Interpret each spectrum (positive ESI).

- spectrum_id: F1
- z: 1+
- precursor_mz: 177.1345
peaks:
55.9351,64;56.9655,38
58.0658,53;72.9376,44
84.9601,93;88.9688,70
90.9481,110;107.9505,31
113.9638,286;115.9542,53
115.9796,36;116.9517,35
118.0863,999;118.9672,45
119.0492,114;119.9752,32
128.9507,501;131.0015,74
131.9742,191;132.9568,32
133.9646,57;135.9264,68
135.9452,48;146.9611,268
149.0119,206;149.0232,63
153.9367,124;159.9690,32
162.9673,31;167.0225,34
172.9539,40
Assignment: Tentative composition C6H17N4O2+. Another ion of the same compound would help confirm this. Much of the strong signal is not assigned to this ion. Observed at 18 s.

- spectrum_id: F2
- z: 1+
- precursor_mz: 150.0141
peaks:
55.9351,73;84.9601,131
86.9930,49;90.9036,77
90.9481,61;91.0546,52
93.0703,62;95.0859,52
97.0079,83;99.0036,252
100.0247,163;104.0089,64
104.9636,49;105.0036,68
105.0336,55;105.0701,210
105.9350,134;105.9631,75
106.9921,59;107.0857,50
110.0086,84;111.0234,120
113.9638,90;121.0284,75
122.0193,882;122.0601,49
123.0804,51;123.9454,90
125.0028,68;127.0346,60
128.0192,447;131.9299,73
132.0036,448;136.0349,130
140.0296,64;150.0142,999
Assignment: Probably not a sample metabolite as such: magnesium adduct ion, MgC4H7O3Na+. Observed at 20 s.

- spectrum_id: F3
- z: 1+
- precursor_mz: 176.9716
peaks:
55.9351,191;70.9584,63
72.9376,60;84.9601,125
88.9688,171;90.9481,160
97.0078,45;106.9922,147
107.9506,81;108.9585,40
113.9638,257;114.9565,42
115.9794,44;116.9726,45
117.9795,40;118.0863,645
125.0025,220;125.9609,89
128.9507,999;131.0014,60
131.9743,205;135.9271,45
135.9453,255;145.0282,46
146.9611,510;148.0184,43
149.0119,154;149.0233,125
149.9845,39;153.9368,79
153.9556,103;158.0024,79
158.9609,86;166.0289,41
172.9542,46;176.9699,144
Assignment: Likely inorganic or metal-containing ion. Observed at 22 s.

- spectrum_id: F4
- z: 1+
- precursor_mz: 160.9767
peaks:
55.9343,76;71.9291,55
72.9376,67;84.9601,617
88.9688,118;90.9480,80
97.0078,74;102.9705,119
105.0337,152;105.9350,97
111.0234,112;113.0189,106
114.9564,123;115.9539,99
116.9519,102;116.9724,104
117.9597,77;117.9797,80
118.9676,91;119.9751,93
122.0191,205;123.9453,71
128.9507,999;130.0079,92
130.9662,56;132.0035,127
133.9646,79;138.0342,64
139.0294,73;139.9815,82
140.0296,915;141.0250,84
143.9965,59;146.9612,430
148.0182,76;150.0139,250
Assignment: Likely inorganic or metal-containing ion. Observed at 23 s.

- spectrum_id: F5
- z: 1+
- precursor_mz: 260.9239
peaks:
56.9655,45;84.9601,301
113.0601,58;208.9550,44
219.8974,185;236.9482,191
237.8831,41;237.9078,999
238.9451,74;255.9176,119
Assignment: Likely inorganic or metal-containing ion. Observed at 26 s.

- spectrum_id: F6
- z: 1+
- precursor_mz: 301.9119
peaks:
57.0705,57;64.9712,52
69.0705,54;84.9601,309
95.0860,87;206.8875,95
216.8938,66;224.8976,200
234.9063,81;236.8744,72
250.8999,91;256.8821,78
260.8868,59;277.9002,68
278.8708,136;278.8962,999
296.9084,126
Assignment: Likely inorganic or metal-containing ion. Observed at 75 s.

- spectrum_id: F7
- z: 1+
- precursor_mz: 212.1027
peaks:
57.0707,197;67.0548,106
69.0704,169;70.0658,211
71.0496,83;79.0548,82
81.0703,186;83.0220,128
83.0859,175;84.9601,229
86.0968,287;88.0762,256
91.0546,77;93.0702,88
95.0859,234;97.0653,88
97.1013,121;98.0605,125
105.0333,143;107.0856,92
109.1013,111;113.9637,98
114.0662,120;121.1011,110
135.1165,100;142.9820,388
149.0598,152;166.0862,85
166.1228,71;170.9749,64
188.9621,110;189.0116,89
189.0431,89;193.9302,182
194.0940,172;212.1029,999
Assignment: Tentative composition C9H14N3O3+. This spectrum alone may not be enough to confirm it. Observed at 105 s.
Annotated peaks: 212.1029: C9H14N3O3+ precursor; 114.0662: C4H8N3O+ (C5H6O2 lost); 109.1013: C8H13+; 107.0856: C8H11+; 105.0333: C7H5O+; 98.0605: C5H8NO+; 97.1013: C7H13+; 97.0653: C6H9O+; 95.0859: C7H11+; 93.0702: C7H9+; 91.0546: C7H7+; 88.0762: C4H10NO+; 86.0968: C5H12N+; 83.0859: C6H11+; 81.0703: C6H9+; 79.0548: C6H7+; 71.0496: C4H7O+; 70.0658: C4H8N+; 69.0704: C5H9+; 67.0548: C5H7+; 57.0707: C4H9+

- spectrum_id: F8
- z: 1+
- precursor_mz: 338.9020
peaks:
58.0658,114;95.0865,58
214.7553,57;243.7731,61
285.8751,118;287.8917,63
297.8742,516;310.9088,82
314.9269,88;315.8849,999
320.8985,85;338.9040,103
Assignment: Likely inorganic or metal-containing ion. Observed at 190 s.

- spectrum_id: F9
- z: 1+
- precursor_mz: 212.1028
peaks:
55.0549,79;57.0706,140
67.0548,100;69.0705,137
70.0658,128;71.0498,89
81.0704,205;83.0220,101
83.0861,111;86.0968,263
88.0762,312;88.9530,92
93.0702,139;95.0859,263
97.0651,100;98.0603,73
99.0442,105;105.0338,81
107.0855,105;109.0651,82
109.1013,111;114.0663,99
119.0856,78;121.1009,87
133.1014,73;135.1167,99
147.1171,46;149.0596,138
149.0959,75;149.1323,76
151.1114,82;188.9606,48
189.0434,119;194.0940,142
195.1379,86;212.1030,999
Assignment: Tentative composition C9H14N3O3+. This spectrum alone may not be enough to confirm it. Observed at 245 s.
Annotated peaks: 212.1030: C9H14N3O3+ precursor; 151.1114: C8H13N3+•; 149.0959: C8H11N3+•; 114.0663: C4H8N3O+ (C5H6O2 lost); 109.1013: C8H13+; 109.0651: C7H9O+; 107.0855: C8H11+; 105.0338: C7H5O+; 99.0442: C5H7O2+; 98.0603: C5H8NO+; 97.0651: C6H9O+; 95.0859: C7H11+; 93.0702: C7H9+; 88.0762: C4H10NO+; 86.0968: C5H12N+; 83.0861: C6H11+; 81.0704: C6H9+; 71.0498: C4H7O+; 70.0658: C4H8N+; 69.0705: C5H9+; 67.0548: C5H7+; 57.0706: C4H9+; 55.0549: C4H7+

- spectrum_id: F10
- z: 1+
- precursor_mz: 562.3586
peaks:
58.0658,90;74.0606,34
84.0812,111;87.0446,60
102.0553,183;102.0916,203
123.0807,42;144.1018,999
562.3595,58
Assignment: Tentative composition C28H52NO10+. Another ion of the same compound would help confirm this. Observed at 251 s.
Annotated peaks: 562.3595: C28H52NO10+ precursor; 144.1018: C7H14NO2+; 123.0807: C8H11O+; 102.0916: C5H12NO+; 102.0553: C4H8NO2+; 87.0446: C4H7O2+; 84.0812: C5H10N+; 58.0658: C3H8N+

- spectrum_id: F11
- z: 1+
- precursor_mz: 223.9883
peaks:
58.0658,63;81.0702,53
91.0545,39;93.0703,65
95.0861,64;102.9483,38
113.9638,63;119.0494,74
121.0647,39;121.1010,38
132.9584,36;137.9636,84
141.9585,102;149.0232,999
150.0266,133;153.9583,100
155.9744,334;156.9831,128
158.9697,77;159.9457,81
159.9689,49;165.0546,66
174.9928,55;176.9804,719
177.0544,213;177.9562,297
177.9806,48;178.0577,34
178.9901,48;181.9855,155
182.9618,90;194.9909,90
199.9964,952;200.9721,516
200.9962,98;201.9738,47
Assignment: Likely inorganic or metal-containing ion. Observed at 312 s.

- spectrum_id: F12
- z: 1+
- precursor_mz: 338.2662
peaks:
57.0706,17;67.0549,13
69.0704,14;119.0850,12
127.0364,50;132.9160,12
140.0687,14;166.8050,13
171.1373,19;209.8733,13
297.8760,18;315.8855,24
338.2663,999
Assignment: Tentative composition C18H37NNaO3+. Another ion of the same compound would help confirm this. Observed at 339 s.
Annotated peaks: 338.2663: C18H37NNaO3+ precursor; 171.1373: C10H19O2+; 140.0687: C5H11NNaO2+; 127.0364: C4H8NaO3+; 119.0850: C9H11+; 69.0704: C5H9+; 67.0549: C5H7+; 57.0706: C4H9+

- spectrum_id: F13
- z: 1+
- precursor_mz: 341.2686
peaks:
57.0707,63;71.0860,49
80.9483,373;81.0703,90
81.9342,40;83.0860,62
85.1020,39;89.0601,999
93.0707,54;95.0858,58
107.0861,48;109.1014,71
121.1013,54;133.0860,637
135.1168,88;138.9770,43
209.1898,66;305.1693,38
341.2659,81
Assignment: Likely formula C20H36O4 ([M+H]+, ion C20H37O4+). Observed at 349 s.
Annotated peaks: 341.2659: C20H37O4+ precursor; 209.1898: C14H25O+; 135.1168: C10H15+; 121.1013: C9H13+; 109.1014: C8H13+; 107.0861: C8H11+; 95.0858: C7H11+; 93.0707: C7H9+; 83.0860: C6H11+; 81.0703: C6H9+; 71.0860: C5H11+; 57.0707: C4H9+

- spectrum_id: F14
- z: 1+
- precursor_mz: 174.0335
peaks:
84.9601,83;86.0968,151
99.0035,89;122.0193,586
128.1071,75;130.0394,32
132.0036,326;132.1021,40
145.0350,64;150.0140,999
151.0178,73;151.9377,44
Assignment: Unknown. Observed at 349 s.

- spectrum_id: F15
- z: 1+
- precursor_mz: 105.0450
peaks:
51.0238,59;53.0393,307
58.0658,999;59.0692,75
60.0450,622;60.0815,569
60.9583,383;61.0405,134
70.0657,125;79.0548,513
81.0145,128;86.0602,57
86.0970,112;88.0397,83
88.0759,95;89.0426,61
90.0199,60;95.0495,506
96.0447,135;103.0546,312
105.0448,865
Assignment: Not annotated. Observed at 433 s.

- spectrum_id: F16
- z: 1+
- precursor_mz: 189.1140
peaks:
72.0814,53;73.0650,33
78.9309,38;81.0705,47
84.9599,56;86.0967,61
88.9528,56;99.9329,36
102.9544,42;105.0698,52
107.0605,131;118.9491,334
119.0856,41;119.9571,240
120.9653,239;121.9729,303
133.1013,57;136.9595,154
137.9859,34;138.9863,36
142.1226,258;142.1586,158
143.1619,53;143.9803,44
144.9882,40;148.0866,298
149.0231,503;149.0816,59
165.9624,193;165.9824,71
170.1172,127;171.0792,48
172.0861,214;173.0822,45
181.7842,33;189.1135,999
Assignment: Tentative composition C10H13N4+. This scan alone may not settle the call. Much of the strong signal is not assigned to this ion. Observed at 440 s.

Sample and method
Instrument: Q Exactive
Study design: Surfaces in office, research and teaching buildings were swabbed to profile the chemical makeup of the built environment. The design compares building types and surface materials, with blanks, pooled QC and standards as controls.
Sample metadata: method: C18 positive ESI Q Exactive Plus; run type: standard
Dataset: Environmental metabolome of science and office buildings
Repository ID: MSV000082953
